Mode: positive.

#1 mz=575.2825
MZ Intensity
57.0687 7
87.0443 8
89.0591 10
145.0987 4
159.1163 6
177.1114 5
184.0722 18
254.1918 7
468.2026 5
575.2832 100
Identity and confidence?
Low-mass fragments fit 159.1163 C12H15+, 89.0591 C4H9O2+, 87.0443 C4H7O2+. Formula: undetermined. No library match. Retention 5.0 min.

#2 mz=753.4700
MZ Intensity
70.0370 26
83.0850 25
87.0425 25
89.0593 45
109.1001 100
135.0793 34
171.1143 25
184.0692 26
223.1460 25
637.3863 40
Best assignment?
Low-mass fragments fit 109.1001 C8H13+, 89.0593 C4H9O2+, 83.0850 C6H11+. Formula: undetermined. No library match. Retention 5.7 min.

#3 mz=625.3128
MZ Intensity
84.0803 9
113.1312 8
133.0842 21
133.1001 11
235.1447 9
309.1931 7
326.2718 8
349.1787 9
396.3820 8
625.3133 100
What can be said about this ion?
Low-mass fragments fit 133.1001 C10H13+, 113.1312 C8H17+, 84.0803 C5H10N+. Formula: undetermined. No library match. Retention 5.4 min.

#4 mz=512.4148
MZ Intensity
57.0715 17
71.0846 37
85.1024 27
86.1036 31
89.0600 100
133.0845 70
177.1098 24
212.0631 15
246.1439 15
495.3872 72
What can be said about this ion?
Losses from the precursor: NH3 to 495.3872. Ion C26H58NO8+, likely [M+NH4]+ of C26H54O8; structure open. This scan alone may not settle the call. Retention 5.7 min.
Chance of each structure for C26H54O8 [M+NH4]+: Dodecylheptaglycol, CCCCCCCCCCCCOCCOCCOCCOCCOCCOCCOCCO: 35%; not listed: 65%

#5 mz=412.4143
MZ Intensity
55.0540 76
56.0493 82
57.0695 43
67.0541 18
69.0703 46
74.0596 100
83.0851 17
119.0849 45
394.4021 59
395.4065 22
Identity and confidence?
Losses from the precursor: H2O to 394.4021. Ion C26H54NO2+, likely [M+H]+ of C26H53NO2; structure open. This scan alone may not settle the call. Retention 5.5 min.

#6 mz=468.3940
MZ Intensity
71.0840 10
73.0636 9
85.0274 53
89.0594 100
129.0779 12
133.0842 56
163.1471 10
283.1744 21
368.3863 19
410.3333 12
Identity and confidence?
Low-mass fragments fit 163.1471 C12H19+, 89.0594 C4H9O2+, 85.0274 C4H5O2+. Formula: undetermined. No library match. Retention 5.2 min.

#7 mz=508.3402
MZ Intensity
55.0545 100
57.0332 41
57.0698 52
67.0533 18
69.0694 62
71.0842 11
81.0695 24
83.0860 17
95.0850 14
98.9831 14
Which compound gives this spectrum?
Ion formula probably C25H51NO7P+. Retention 4.4 min.

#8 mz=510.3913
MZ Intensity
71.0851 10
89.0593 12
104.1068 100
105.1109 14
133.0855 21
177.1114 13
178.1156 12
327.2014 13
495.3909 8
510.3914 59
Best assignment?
Ion C26H57NO6P+, likely [M+H]+ of C26H56NO6P; structure open. This scan alone may not settle the call. Retention 4.7 min.

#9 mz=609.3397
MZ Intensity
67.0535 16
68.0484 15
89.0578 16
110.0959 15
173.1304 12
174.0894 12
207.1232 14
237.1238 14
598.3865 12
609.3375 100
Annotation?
Ion formula probably C34H50NaO8+. This scan alone may not settle the call. Retention 5.9 min.

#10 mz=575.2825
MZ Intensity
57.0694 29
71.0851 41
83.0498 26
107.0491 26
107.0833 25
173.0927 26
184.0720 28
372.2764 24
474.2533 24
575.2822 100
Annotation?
Low-mass fragments fit 107.0491 C7H7O+, 71.0851 C5H11+, 57.0694 C4H9+. Formula: undetermined. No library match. Retention 5.7 min.

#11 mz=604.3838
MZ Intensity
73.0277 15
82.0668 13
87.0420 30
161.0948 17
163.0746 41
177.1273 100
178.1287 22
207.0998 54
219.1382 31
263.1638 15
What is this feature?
Main product ions: 207.0998 C12H15O3+, 177.1273 C12H17O+, 163.0746 C10H11O2+. Tentatively Cc1cc(CCC(=O)OCCOCCOCCOC(=O)CCc2cc(C)c(O)c(C(C)(C)C)c2)cc(C(C)(C)C)c1O (C34H50O8, [M+NH4]+). Likely class: Benzene and substituted derivatives. Retention 5.4 min.
Chance of each structure for C34H50O8 [M+NH4]+: Cc1cc(CCC(=O)OCCOCCOCCOC(=O)CCc2cc(C)c(O)c(C(C)(C)C)c2)cc(C(C)(C)C)c1O: 52%; not listed: 48%

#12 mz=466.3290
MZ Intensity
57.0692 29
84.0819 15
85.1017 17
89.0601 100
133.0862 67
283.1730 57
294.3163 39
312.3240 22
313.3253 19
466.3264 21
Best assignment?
Ion C23H49NO6P+, likely [M+H]+ of C23H48NO6P; structure open. Likely class: Glycerophospholipids. This scan alone may not settle the call. Retention 5.0 min.

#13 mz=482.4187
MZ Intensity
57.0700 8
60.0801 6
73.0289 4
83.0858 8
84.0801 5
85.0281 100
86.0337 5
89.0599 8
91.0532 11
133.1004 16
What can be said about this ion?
Ion formula probably C29H56NO4+. This scan alone may not settle the call. Retention 5.7 min.

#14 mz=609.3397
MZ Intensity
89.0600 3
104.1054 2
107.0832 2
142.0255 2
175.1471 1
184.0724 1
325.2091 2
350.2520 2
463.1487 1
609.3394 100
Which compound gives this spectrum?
Low-mass fragments fit 89.0600 C4H9O2+. Formula: undetermined. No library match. Retention 5.4 min.

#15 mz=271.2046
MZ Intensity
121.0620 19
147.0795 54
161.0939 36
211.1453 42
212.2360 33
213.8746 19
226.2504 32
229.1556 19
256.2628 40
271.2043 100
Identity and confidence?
Losses from the precursor: C3H6 to 229.1556. Ion formula probably C19H27O+. This scan alone may not settle the call. Much of the strong signal is not assigned to this ion. Retention 5.9 min.

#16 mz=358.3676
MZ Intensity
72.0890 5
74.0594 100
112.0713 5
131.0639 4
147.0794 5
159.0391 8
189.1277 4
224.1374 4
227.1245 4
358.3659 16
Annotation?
Ion formula probably C22H48NO2+. Retention 4.9 min.

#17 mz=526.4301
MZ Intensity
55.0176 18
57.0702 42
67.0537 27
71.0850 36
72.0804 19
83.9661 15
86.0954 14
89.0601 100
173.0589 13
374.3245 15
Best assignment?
Ion formula probably C27H60NO8+. This scan alone may not settle the call. Retention 5.4 min.
Chance of each structure for C27H56O8 [M+NH4]+: CCCCCCCCCCCCCOCCOCCOCCOCCOCCOCCOCCO: 24%; CCCCCCCOCCOCCOCCOCCOCCOCCOCCOCCCCCC: 3%; not listed: 73%

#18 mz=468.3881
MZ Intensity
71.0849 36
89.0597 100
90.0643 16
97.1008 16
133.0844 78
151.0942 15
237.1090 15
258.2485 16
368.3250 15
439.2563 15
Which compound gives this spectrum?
Main product ions: 97.1008 C7H13+, 71.0849 C5H11+. Ion C24H54NO7+, likely [M+NH4]+ of C24H50O7; structure open. Retention 5.0 min.
Chance of each structure for C24H50O7 [M+NH4]+: Hexaethylene glycol monododecyl ether, CCCCCCCCCCCCOCCOCCOCCOCCOCCOCCO: 38%; not listed: 62%

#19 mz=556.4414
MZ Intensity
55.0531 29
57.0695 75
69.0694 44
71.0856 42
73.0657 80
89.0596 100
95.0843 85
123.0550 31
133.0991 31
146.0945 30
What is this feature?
Assigned ions: 95.0843 C7H11+, 89.0596 C4H9O2+, 69.0694 C5H9+, 57.0695 C4H9+. Ion formula probably C28H62NO9+. Retention 5.8 min.

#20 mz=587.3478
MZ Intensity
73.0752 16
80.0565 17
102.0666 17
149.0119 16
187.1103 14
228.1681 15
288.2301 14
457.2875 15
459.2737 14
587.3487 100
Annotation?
Ion formula probably C36H47N2O5+. This scan alone may not settle the call. Retention 5.7 min.

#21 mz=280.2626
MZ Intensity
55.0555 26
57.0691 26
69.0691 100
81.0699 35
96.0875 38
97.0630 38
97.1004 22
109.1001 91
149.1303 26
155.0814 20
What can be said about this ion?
Assigned ions: 109.1001 C8H13+, 97.1004 C7H13+, 81.0699 C6H9+, 69.0691 C5H9+, 57.0691 C4H9+. Tentatively the lipid FA 18:2 amide (C18H33NO, [M+H]+). Retention 5.2 min.

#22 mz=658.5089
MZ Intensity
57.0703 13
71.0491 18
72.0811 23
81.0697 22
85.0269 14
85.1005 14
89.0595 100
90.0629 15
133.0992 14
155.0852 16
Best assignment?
Ion formula probably C33H72NO11+. Retention 5.2 min.

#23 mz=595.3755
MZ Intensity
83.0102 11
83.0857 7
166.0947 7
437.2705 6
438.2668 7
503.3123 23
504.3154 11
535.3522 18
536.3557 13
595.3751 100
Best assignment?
Losses from the precursor: C2H4O2 to 535.3522. Ion formula probably C38H52NaO4+. This scan alone may not settle the call. Retention 5.5 min.

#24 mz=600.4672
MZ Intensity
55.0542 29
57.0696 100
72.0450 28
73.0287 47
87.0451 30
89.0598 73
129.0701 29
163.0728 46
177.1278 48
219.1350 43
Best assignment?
Fragments: 129.0701 C10H9+, 89.0598 C4H9O2+, 73.0287 C3H5O2+, 57.0696 C4H9+, 55.0542 C4H7+. Composition C30H66NO10+; not identified further. Retention 5.2 min.

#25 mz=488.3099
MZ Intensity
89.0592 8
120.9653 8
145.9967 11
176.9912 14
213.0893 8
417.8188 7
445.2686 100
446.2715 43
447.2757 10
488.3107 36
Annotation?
Tentatively the lipid LPE O-18:1 (C23H48NO6P, [M+Na]+). Retention 4.7 min.

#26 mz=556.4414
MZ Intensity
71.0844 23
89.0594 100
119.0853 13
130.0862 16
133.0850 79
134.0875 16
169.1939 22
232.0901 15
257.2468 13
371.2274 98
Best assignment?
Fragments: 371.2274 C16H35O9+, 169.1939 C12H25+, 133.0850 C6H13O3+, 119.0853 C9H11+, 89.0594 C4H9O2+, 71.0844 C5H11+. Tentatively Octaethylene glycol monododecyl ether, CCCCCCCCCCCCOCCOCCOCCOCCOCCOCCOCCOCCO or a related isomer (C28H58O9, [M+NH4]+). Likely class: Organooxygen compounds. Retention 4.4 min.
Chance of each structure for C28H58O9 [M+NH4]+: Octaethylene glycol monododecyl ether, CCCCCCCCCCCCOCCOCCOCCOCCOCCOCCOCCOCCO: 60%; CC(C)CC(C)CC(CC(C)C)OCCOCCOCCOCCOCCOCCOCCOCCO: 3%; not listed: 37%

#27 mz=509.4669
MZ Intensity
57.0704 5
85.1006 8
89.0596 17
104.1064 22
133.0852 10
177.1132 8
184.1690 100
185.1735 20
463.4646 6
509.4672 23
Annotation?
Low-mass fragments fit 104.1064 C5H14NO+, 89.0596 C4H9O2+, 85.1006 C6H13+, 57.0704 C4H9+. Formula: undetermined. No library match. Retention 5.0 min.

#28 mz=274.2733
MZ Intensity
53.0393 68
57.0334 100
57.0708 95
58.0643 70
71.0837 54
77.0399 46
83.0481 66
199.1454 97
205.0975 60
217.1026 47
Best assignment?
Composition C16H36NO2+; not identified further. This scan alone may not settle the call. Retention 5.6 min.

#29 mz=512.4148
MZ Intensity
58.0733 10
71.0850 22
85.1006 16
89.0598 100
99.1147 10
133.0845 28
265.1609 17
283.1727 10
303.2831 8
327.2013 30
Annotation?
Ion C26H58NO8+, likely [M+NH4]+ of C26H54O8; structure open. Likely class: Organooxygen compounds. Retention 5.2 min.
Chance of each structure for C26H54O8 [M+NH4]+: Dodecylheptaglycol, CCCCCCCCCCCCOCCOCCOCCOCCOCCOCCOCCO: 38%; CCCCCCOCCOCCOCCOCCOCCOCCOCCOCCCCCC: 4%; CCCCCCCOCCOCCOCCOCCOCCOCCOCCOCCCCC: 3%; not listed: 55%

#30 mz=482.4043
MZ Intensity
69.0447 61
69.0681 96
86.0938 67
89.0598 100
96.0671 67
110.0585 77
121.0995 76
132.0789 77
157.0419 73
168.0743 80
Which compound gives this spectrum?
Composition C25H56NO7+; not identified further. This scan alone may not settle the call. Much of the strong signal is not assigned to this ion. Retention 5.4 min.

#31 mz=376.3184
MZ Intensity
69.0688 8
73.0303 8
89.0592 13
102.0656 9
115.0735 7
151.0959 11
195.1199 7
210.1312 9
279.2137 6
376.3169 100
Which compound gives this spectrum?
Low-mass fragments fit 102.0656 C3H8N3O+, 89.0592 C4H9O2+, 69.0688 C5H9+. Formula: undetermined. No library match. Retention 5.3 min.

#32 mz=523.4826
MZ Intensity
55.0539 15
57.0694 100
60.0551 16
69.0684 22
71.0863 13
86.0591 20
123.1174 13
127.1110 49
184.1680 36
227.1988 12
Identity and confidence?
Low-mass fragments fit 86.0591 C4H8NO+, 57.0694 C4H9+, 55.0539 C4H7+. Ranked ion formulas (unconfirmed): C32H63N2O3+ (54% of fragment height). The first would be C32H62N2O3 as [M+H]+. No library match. Retention 5.5 min.

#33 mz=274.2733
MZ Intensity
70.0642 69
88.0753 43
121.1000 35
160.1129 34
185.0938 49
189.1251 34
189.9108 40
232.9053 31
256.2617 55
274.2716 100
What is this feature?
Losses from the precursor: H2O to 256.2617. Composition C16H36NO2+; not identified further. Retention 5.2 min.

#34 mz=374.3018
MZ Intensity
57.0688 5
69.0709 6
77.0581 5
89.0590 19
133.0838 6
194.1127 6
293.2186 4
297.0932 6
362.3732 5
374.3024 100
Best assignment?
Ion formula probably C22H41NNaO2+. This ion alone may not settle the call. Retention 5.8 min.

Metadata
Sample origin: Tunicata
MS platform: 6545 Q-TOF LC/MS
Preparation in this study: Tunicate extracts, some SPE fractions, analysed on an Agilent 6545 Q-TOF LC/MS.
Method: Agilent 6545 Q-TOF LC/MS
Material: tunicate
Project: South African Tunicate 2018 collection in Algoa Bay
